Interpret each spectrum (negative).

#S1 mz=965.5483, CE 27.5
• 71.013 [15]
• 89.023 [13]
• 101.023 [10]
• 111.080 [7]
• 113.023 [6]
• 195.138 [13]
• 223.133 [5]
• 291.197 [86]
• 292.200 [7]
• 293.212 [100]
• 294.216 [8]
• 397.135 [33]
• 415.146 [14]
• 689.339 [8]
Tentative composition C51H81O17-. Estimated probability 0.77.
Peaks:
  195.138 = C12H19O2-
  223.133 = C13H19O3-
  291.197 = C18H27O3-
  293.212 = C18H29O3-
  397.135 = C15H25O12-
  415.146 = C15H27O13-
  689.339 = C33H53O15-

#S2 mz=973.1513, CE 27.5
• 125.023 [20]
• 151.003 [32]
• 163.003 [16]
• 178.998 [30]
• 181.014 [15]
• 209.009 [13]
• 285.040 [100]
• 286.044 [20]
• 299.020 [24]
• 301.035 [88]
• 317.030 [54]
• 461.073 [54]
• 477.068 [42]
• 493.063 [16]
Tentative composition C42H37O27-. Estimated probability 0.83.
Peaks:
  181.014 = C8H5O5-
  209.009 = C9H5O6-
  285.040 = C15H9O6-
  301.035 = C15H9O7-
  317.030 = C15H9O8-
  461.073 = C21H17O12-
  477.068 = C21H17O13-
  493.063 = C21H17O14-

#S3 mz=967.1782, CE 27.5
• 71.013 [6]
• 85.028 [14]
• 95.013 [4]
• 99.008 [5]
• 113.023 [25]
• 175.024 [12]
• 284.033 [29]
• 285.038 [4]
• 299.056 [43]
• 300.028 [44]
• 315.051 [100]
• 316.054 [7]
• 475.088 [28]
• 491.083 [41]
Tentative composition C44H39O25-. Class: Flavonoids. Estimated probability 0.59.
Peaks:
  175.024 = C6H7O6-
  284.033 = C15H8O6-•
  299.056 = C16H11O6-
  300.028 = C15H8O7-•
  315.051 = C16H11O7-
  475.088 = C22H19O12-
  491.083 = C22H19O13-

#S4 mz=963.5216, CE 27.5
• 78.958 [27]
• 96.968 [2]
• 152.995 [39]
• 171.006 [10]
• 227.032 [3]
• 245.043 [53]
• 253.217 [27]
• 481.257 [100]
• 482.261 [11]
Tentative composition C44H85O18P2-. Estimated probability 0.85.
Peaks:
  152.995 = C3H6O5P-
  171.006 = C3H8O6P-
  245.043 = C6H14O8P-
  253.217 = C16H29O2-
  481.257 = C22H42O9P-

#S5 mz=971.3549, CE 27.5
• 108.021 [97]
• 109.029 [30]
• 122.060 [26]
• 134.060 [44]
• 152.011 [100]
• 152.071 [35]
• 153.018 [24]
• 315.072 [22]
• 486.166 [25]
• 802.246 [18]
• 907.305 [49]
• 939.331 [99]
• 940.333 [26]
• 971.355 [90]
Neutral losses: CH4O to 939.331. By mass alone: 108.021 C4H2N3O-.

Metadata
Organism listed for the study: Catalpa ovata
MS platform: Q Exactive
Data set: Reference metabolome of Catalpa ovata, several tissues, redundant spectra removed
